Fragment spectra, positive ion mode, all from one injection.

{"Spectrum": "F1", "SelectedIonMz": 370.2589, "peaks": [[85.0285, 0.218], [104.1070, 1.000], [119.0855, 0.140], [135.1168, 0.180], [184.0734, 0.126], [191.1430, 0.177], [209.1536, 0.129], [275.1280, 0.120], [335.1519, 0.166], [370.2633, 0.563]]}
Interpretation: Formula candidates: C20H36NO5+ 0.51. Assuming C20H36NO5+: peaks explained: 209.1536 C13H21O2+, 191.1430 C13H19O+, 135.1168 C10H15+, 119.0855 C9H11+, 104.1070 C5H14NO+, 85.0285 C4H5O2+. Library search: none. RT 6.5 min.

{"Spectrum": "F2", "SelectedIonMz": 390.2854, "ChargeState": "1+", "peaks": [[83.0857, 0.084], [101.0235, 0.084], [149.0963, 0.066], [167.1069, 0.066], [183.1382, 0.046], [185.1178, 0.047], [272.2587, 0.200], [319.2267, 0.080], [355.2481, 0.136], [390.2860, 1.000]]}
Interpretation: Best ion formula, uncertain: C20H40NO6+. This scan alone may not settle the call. Confidence 0.69. RT 6.6 min.
Peak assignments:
83.0857 C6H11+
101.0235 C4H5O3+
149.0963 C10H13O+
167.1069 C10H15O2+
183.1382 C11H19O2+
185.1178 C10H17O3+
272.2587 C16H34NO2+ loss of C4H6O4
319.2267 C20H31O3+ loss of H9NO3
355.2481 C20H35O5+ loss of H2O + NH3
390.2860 C20H40NO6+ precursor

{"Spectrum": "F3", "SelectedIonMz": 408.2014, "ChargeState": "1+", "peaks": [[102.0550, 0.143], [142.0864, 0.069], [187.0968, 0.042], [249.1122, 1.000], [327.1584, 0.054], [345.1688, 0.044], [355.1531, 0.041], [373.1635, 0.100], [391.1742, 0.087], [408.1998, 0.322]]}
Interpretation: Best ion formula, uncertain: C21H30NO7+. Confidence 0.79. RT 6.8 min.
Peak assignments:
187.0968 C9H15O4+
249.1122 C14H17O4+ loss of C7H13NO3
327.1584 C20H23O4+ loss of CH7NO3
391.1742 C21H27O7+ loss of NH3
408.1998 C21H30NO7+ precursor

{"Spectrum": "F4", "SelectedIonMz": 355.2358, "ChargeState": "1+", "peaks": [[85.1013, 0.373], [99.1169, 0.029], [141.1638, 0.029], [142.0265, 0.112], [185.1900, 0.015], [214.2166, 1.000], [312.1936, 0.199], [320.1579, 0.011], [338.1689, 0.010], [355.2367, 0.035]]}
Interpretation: Mass differences fit C2H8NO4P to 214.2166. Low-mass fragments fit 85.1013 C6H13+. Formula: undetermined. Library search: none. RT 6.8 min.

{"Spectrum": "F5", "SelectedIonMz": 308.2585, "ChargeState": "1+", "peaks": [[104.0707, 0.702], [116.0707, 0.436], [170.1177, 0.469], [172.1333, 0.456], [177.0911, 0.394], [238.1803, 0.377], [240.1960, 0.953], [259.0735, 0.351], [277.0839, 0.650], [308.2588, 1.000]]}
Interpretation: Composition C19H34NO2+; not identified further. This scan alone may not settle the call. Confidence 0.98. RT 6.8 min.
Peak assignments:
104.0707 C4H10NO2+
116.0707 C5H10NO2+ loss of C14H24
170.1177 C9H16NO2+ loss of C10H18
172.1333 C9H18NO2+ loss of C10H16
238.1803 C14H24NO2+ loss of C5H10
240.1960 C14H26NO2+ loss of C5H8
308.2588 C19H34NO2+ precursor

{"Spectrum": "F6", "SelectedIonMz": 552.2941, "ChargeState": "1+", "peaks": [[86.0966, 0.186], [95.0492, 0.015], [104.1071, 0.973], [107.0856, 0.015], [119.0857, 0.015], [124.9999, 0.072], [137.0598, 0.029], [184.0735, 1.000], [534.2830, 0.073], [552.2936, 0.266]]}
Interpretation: Formula candidates: C25H47NO10P+ 0.71. Top candidate: [M+H]+ of C25H46NO10P. Assuming C25H47NO10P+: assigned ions: 534.2830 C25H45NO9P+, 184.0735 C5H15NO4P+, 124.9999 C2H6O4P+, 104.1071 C5H14NO+, 86.0966 C5H12N+. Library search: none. RT 6.9 min.

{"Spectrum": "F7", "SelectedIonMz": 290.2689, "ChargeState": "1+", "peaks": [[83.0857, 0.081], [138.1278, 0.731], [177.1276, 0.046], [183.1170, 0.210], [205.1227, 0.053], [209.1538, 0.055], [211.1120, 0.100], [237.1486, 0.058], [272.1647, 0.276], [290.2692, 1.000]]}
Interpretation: Ion C16H36NO3+, likely [M+H]+ of C16H35NO3; structure open. This scan alone may not settle the call. Confidence 0.89. RT 7.0 min.
Peak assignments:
83.0857 C6H11+
138.1278 C9H16N+ loss of C7H20O3
290.2692 C16H36NO3+ precursor

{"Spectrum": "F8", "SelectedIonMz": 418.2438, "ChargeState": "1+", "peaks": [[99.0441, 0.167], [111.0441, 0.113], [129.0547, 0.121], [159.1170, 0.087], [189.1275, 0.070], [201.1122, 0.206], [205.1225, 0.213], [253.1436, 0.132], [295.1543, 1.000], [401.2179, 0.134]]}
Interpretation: Composition C20H36NO8+; not identified further. Confidence 0.98. RT 7.0 min.
Peak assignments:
99.0441 C5H7O2+
111.0441 C6H7O2+
129.0547 C6H9O3+
159.1170 C12H15+
189.1275 C13H17O+
201.1122 C10H17O4+
205.1225 C13H17O2+
253.1436 C14H21O4+ loss of C6H15NO4
401.2179 C20H33O8+ loss of NH3

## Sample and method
Source given for the study: environmental samples
Instrument: Q Exactive
Study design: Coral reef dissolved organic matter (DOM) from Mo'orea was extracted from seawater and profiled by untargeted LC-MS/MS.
Material: seawater DOM (PPL extract)
Method: Q Exactive LC-MS/MS, PPL extract
Setting: coral reef, Mo'orea
Project: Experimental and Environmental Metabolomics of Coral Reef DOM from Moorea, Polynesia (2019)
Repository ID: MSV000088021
